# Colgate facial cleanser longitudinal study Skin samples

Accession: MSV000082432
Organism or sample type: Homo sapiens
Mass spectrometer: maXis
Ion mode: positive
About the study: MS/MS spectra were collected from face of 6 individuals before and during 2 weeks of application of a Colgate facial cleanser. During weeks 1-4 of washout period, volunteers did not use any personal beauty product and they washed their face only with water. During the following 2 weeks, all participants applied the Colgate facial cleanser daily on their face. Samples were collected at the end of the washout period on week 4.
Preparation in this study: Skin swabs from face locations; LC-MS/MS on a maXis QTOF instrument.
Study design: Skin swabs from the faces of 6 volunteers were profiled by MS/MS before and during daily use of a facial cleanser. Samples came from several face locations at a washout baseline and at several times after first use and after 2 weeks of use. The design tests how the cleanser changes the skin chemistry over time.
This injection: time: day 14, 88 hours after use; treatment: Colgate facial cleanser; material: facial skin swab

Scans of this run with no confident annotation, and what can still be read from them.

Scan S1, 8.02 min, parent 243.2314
83.051:30 103.076:85[C5H11O2+] 104.077:21 117.088:37 125.095:22[C8H13O+] 131.107:27[C7H15O2+] 135.078:15 139.117:18 191.184:26 215.201:132[C13H27O2+] 217.148:16 233.209:40 243.231:999[precursor]
Interpretation: Tentatively Ethyl tridecanoate, CCCCCCCCCCCCC(=O)OCC or a related isomer (C15H30O2, [M+H]+). Likely class: Fatty Acyls.
Ranked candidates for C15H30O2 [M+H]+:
- Ethyl tridecanoate, CCCCCCCCCCCCC(=O)OCC 42%
- Methyl tetradecanoate, CCCCCCCCCCCCCC(=O)OC 20%
- none of these 38%

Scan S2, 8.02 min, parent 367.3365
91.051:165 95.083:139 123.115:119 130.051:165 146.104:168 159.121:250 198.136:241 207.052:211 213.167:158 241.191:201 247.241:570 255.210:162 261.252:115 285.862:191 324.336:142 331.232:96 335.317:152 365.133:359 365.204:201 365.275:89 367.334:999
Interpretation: The ion is C27H43+. A better scan would help confirm this. Some main peaks are unassigned, so the spectrum may be mixed.

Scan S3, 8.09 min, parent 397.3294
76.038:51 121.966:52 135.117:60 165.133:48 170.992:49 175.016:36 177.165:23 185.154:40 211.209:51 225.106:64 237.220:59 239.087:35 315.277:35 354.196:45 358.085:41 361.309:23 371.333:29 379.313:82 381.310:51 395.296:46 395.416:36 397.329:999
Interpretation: The ion is C24H45O4+. A better scan would help confirm this.

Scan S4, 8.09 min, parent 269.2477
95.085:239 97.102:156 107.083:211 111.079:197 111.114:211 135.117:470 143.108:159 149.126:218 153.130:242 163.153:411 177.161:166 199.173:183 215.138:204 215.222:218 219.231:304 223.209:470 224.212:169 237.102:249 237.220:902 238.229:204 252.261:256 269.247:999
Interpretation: Likely formula C17H32O2 ([M+H]+, ion C17H33O2+).

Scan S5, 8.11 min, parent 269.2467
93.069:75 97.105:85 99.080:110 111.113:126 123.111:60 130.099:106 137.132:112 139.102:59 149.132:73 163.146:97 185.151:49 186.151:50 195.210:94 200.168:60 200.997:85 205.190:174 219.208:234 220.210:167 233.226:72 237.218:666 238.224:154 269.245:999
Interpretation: The ion is C17H33O2+. Some main peaks are unassigned, so the spectrum may be mixed.

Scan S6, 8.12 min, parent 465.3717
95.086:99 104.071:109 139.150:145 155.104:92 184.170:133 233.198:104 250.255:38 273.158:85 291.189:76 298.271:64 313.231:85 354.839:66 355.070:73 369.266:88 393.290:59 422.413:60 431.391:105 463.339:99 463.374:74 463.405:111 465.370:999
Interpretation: The ion is C30H50NaO2+. This ion alone may not settle the call.

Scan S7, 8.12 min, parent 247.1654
124.087:999[C6H10N3+] 149.062:134 151.185:42 203.184:90 206.140:105[C10H16N5+] 247.165:605[precursor]
Interpretation: Tentative composition C12H19N6+. A better scan would help confirm this.

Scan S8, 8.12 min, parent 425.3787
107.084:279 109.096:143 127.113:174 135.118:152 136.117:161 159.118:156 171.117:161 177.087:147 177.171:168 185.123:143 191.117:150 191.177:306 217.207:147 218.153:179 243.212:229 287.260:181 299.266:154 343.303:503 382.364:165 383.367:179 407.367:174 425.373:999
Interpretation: Tentative composition C30H49O+.

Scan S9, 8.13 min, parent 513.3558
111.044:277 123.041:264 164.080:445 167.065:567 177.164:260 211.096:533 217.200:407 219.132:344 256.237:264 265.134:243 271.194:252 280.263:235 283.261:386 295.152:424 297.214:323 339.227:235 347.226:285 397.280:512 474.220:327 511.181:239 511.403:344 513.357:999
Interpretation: Tentative composition C32H49O5+. A better scan would help confirm this. Some main peaks are unassigned, so the spectrum may be mixed.

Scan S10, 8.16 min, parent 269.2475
95.085:75[C7H11+] 97.064:46[C6H9O+] 99.081:44[C6H11O+] 109.100:52[C8H13+] 111.120:50 121.100:78[C9H13+] 125.132:49[C9H17+] 129.092:42[C7H13O2+] 135.118:94[C10H15+] 139.112:69[C9H15O+] 143.108:52 149.131:39 163.146:49 171.139:51[C10H19O2+] 205.195:115[C15H25+] 206.197:59 219.211:303[C16H27+] 220.214:45 223.205:136[C15H27O+] 237.221:637[C16H29O+] 238.221:83 269.247:999[precursor]
Interpretation: A weak lead: FA 16:1 methyl ester, C17H32O2, [M+H]+.

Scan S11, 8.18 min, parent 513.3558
107.084:46 109.106:43 123.041:218 175.154:53 197.089:45 207.102:142[C12H15O3+] 211.967:69 229.192:46 266.136:44 276.203:47 285.179:44 297.219:679[C21H29O+] 298.228:64 299.233:69 311.234:85[C22H31O+] 339.230:96[C23H31O2+] 340.238:52 355.260:52[C24H35O2+] 356.257:47 397.266:113 455.318:59[C29H43O4+] 513.357:999[precursor]
Interpretation: Tentative composition C32H49O5+.
Ranked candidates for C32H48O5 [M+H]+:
- C=C(C(=O)C(O)C(C)C1C(OC(C)=O)CC2(C)C3CCC4C(C)C(=O)CCC45CC35CCC12C)C(C)C 13%
- none of these 87%

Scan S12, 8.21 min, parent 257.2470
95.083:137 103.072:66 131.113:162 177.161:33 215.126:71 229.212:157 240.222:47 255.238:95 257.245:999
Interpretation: Tentative composition C16H33O2+.

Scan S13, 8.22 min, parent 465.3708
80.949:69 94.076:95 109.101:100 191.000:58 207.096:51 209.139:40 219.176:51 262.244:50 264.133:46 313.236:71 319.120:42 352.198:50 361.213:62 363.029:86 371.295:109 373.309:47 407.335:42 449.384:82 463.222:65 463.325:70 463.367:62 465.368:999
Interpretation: Tentative composition C30H50NaO2+. This ion alone may not settle the call.

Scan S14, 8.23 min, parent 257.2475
117.087:23 151.144:29 182.120:21 208.206:22 223.235:9 225.207:24 227.198:35 229.216:269[C14H29O2+] 230.225:32 231.229:29 239.179:28 247.225:129 247.267:10 248.247:21 257.246:999[precursor]
Interpretation: Likely formula C16H32O2 ([M+H]+, ion C16H33O2+). Likely class: Fatty Acyls. A better scan would help confirm this.
Ranked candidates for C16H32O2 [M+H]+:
- Ethyl myristate, CCCCCCCCCCCCCC(=O)OCC 19%
- none of these 81%

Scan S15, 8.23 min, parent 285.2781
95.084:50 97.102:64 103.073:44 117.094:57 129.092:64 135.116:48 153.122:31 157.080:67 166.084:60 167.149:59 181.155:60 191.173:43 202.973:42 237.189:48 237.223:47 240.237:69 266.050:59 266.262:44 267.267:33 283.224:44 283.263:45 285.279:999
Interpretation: Likely formula C18H36O2 ([M+H]+, ion C18H37O2+).

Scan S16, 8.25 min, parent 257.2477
79.054:29[C6H7+] 85.103:24 95.083:18 101.062:19 103.075:26[C5H11O2+] 115.078:25 117.092:21 139.078:26 153.129:34 155.106:19 167.139:16 172.988:19 188.983:15 205.200:20 209.186:22 211.227:19 220.211:20 229.216:257[C14H29O2+] 230.234:22 247.226:40 250.028:21 257.247:999[precursor]
Interpretation: Tentatively Ethyl myristate, CCCCCCCCCCCCCC(=O)OCC or a related isomer (C16H32O2, [M+H]+). Likely class: Fatty Acyls.
Ranked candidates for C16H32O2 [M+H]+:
- Ethyl myristate, CCCCCCCCCCCCCC(=O)OCC 61%
- none of these 39%

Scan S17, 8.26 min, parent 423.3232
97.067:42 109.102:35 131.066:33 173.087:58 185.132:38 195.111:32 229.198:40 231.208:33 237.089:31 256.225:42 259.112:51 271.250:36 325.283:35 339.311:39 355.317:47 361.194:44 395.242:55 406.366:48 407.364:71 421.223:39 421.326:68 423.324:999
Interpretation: Tentative composition C29H43O2+. A better scan would help confirm this.

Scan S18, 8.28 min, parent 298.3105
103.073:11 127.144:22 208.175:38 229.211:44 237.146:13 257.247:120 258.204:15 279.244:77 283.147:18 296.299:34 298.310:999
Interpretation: Tentative composition C19H40NO+.

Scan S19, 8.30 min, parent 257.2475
95.087:28 103.074:33 153.128:23 165.167:24 209.190:25 229.216:648[C14H29O2+] 230.224:107 247.228:107 257.248:999[precursor]
Interpretation: Tentatively Ethyl myristate, CCCCCCCCCCCCCC(=O)OCC or a related isomer (C16H32O2, [M+H]+). Likely class: Fatty Acyls.
Ranked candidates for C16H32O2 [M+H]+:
- Ethyl myristate, CCCCCCCCCCCCCC(=O)OCC 69%
- none of these 31%

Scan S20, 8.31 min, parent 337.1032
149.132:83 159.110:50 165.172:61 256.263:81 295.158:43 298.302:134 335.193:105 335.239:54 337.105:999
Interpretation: Tentative composition C18H18NaO5+. A better scan would help confirm this.

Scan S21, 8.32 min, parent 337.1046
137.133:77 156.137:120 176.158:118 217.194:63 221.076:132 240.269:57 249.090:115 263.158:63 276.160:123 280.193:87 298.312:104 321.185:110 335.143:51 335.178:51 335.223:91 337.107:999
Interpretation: Tentative composition C18H18NaO5+. A better scan would help confirm this.

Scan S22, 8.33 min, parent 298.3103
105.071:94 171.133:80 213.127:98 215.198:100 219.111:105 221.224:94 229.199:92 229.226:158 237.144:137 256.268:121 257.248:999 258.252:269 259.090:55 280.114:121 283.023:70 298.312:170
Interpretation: Tentative composition C19H40NO+. Some main peaks are unassigned, so the spectrum may be mixed.
